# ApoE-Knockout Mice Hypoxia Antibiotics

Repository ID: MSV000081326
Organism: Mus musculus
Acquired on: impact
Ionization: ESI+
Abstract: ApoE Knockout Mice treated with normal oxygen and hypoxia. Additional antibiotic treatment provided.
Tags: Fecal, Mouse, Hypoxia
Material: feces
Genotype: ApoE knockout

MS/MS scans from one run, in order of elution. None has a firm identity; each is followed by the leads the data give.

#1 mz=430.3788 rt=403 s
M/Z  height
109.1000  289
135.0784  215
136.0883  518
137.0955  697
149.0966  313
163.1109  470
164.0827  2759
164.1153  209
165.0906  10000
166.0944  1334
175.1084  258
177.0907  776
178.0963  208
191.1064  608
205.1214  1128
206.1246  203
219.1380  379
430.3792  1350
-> By mass alone: 165.0906 C10H13O2+, 137.0955 C9H13O+.

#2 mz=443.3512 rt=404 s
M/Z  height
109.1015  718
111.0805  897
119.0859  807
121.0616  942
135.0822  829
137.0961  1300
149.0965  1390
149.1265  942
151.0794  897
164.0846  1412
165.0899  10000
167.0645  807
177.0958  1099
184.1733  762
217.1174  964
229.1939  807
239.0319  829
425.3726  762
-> Likely formula C29H46O3 ([M+H]+, ion C29H47O3+). Likely class: Prenol lipids.
Ranked candidates: 13'-carboxy-alpha-tocopherol, Cc1c(C)c2c(c(C)c1O)CCC(C)(CCCC(C)CCCC(C)CCCC(C)C(=O)O)O2 as [M+H-H2O]+: 15%; CC(C)=CCCC(C)=CCCC(C)=CCCC(C)(O)CCc1c(C)c(O)c(C)c(C)c1O as [M+H]+: 3%; other: 82%
Peaks: 229.1939 C17H25+; 165.0899 C10H13O2+; 149.0965 C10H13O+; 137.0961 C9H13O+; 119.0859 C9H11+; 111.0805 C7H11O+; 109.1015 C8H13+

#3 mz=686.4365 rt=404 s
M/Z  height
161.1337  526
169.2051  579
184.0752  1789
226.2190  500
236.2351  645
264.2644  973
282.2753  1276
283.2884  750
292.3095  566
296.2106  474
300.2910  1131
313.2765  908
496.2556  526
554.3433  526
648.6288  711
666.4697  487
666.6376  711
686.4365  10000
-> A weak lead: PS 30:2, C36H66NO10P, [M+H-H2O]+.
